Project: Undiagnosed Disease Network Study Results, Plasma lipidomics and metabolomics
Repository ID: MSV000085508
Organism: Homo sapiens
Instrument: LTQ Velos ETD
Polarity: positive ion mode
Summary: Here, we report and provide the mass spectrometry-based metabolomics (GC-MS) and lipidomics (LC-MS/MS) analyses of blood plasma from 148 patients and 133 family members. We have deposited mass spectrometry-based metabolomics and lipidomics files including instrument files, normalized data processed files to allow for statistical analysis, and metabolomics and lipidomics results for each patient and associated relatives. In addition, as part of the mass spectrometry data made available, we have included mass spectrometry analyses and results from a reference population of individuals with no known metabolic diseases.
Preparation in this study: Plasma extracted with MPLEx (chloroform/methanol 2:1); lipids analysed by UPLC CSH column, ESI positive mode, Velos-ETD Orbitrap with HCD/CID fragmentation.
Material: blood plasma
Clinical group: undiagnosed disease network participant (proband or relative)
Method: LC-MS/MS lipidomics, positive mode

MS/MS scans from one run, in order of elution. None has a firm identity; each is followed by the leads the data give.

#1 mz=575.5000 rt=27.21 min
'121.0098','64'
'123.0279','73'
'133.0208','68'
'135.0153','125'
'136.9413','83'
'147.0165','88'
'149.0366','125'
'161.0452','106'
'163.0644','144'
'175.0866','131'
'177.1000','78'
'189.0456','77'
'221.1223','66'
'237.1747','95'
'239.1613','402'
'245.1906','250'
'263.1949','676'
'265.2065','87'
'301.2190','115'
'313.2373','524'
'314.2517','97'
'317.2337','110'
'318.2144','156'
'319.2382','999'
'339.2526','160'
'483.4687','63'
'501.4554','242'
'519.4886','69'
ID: Ion formula probably C37H67O4+. A better scan would help confirm this.

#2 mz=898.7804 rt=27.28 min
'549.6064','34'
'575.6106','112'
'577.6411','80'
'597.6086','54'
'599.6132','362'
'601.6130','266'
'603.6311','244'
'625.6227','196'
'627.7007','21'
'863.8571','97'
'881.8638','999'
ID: Ion formula probably C57H104NO6+. A better scan would help confirm this.

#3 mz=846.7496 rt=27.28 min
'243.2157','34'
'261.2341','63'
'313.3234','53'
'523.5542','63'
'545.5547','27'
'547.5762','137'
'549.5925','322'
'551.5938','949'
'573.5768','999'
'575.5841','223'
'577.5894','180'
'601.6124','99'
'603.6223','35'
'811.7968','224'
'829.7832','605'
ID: Ion formula probably C53H100NO6+.

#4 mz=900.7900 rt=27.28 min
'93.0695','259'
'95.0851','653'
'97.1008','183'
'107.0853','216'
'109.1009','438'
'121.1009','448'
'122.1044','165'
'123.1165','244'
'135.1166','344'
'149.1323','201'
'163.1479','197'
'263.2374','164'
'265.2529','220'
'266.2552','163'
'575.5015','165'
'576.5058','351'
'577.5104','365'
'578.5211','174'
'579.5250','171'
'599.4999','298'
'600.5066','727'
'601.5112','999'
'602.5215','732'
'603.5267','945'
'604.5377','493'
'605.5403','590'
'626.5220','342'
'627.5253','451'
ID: Ion formula probably C57H104NO6+. The selected precursor is its M+2 isotope peak.

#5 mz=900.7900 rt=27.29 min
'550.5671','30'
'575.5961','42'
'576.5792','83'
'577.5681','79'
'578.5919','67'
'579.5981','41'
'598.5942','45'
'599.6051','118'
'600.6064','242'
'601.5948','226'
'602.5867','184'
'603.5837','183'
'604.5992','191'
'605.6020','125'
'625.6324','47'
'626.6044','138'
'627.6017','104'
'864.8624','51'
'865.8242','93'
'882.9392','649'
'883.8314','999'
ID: Ion formula probably C57H104NO6+. The selected precursor is its M+2 isotope peak.

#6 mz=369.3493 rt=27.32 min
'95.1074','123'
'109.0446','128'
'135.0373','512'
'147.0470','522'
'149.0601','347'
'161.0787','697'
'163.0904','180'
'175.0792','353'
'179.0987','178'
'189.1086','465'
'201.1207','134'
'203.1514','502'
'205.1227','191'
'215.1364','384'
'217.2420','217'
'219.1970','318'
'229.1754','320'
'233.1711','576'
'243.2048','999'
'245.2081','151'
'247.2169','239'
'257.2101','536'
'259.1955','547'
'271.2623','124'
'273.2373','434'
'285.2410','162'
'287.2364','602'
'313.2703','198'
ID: The ion is C27H45+. A better scan would help confirm this. Much of the strong signal is not assigned to this ion.

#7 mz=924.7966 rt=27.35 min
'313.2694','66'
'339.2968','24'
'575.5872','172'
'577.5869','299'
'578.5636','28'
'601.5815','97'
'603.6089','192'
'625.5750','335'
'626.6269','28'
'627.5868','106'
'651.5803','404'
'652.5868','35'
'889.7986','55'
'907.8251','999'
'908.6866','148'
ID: Ion formula probably C59H106NO6+.

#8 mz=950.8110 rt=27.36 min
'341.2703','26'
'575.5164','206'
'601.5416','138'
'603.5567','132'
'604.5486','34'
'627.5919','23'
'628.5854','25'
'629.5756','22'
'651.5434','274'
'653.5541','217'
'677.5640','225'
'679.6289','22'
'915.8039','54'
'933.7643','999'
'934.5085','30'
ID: Ion formula probably C61H108NO6+. A better scan would help confirm this.

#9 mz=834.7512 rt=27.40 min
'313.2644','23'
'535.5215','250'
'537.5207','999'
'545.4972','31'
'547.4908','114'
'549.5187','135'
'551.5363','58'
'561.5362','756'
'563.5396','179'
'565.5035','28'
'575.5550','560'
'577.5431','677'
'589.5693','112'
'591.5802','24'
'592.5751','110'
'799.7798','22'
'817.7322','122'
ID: Ion formula probably C52H100NO6+. A better scan would help confirm this.

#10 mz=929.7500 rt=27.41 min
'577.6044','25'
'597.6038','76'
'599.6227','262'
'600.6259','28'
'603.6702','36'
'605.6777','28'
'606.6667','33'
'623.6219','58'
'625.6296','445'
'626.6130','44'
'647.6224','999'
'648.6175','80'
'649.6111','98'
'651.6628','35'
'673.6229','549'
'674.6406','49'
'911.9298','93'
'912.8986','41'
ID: The ion is C59H102NaO6+. A better scan would help confirm this.

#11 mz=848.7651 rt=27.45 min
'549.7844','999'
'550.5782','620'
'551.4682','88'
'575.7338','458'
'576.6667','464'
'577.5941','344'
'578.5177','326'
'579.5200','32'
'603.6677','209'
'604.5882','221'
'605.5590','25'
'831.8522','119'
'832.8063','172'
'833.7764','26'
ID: Ion formula probably C53H102NO6+.

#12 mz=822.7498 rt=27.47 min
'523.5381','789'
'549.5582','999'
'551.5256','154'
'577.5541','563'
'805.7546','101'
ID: Ion formula probably C51H100NO6+.
Annotated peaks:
- 549.5582 C37H73O2+
- 577.5541 C38H73O3+

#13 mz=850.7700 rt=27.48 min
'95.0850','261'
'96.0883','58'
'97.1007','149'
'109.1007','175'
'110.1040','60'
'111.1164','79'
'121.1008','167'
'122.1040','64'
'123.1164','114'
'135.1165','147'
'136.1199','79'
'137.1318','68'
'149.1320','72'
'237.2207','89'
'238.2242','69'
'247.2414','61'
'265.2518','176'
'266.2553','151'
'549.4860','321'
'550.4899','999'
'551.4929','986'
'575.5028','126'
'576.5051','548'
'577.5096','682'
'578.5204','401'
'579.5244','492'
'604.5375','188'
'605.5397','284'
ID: Ion formula probably C53H102NO6+. The selected precursor is its M+2 isotope peak.

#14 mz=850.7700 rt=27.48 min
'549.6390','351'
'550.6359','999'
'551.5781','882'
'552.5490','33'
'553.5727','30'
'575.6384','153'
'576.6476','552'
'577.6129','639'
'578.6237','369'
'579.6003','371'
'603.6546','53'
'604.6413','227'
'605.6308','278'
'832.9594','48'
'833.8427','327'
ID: Ion formula probably C53H102NO6+. The selected precursor is its M+2 isotope peak.

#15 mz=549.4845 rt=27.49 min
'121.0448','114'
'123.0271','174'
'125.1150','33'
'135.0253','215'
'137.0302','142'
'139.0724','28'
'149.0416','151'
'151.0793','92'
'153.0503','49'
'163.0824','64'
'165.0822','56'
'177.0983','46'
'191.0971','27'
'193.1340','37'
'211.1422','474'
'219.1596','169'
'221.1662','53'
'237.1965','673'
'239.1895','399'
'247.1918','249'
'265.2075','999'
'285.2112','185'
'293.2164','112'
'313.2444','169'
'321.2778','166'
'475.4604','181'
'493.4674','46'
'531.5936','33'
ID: The ion is C35H65O4+. A better scan would help confirm this.
